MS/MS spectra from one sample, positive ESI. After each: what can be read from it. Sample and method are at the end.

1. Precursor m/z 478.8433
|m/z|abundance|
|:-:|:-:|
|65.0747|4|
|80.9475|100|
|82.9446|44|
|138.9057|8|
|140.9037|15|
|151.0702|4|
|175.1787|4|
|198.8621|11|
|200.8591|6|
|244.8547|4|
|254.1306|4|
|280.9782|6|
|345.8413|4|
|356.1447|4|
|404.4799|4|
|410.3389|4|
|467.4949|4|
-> Reads as inorganic or metal-containing ion. Estimated probability 0.80. Elutes at 0.8 min.

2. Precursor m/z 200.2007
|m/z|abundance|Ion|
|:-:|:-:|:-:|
|79.0552|1||
|92.8839|1||
|92.8891|1||
|100.1059|1||
|100.9819|1||
|122.8370|1||
|128.9503|5||
|130.1588|13|C8H20N+|
|134.0965|1||
|135.9447|2||
|144.1382|9|C8H18NO+|
|146.9615|4||
|160.1445|1||
|169.9759|1||
|176.9710|2||
|195.9146|1||
|200.2007|100|C12H26NO+ precursor|
-> Likely formula C12H25NO ([M+H]+, ion C12H26NO+). A better scan would help confirm this. Estimated probability 0.92. Elutes at 17.1 min.
Structure candidates for C12H25NO [M+H]+, most likely first: N,N-dibutylbutanamide, CCCCN(CCCC)C(=O)CCC: 25%; N,N-dibutyl-2-methylpropanamide, CCCCN(CCCC)C(=O)C(C)C: 13%; not listed: 62%

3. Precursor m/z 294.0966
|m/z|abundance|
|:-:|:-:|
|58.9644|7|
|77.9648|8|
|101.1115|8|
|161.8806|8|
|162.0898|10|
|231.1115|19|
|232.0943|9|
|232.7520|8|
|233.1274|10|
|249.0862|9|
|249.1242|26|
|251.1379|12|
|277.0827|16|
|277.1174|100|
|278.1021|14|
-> Ion formula probably C14H16NO6+. This ion alone may not settle the call. Much of the strong signal is not assigned to this ion. Elutes at 1.4 min.

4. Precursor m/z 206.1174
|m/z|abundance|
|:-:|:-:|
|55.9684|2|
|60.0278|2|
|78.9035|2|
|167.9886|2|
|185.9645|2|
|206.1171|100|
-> Ion formula probably C12H16NO2+. Elutes at 0.9 min.

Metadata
Source given for the study: environmental samples
Instrument: Q Exactive
Preparation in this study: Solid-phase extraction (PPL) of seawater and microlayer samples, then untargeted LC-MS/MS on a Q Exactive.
Sample: setting: seaspray mesocosm; extract: solid-phase extraction (PPL); material: sea surface microlayer
Title: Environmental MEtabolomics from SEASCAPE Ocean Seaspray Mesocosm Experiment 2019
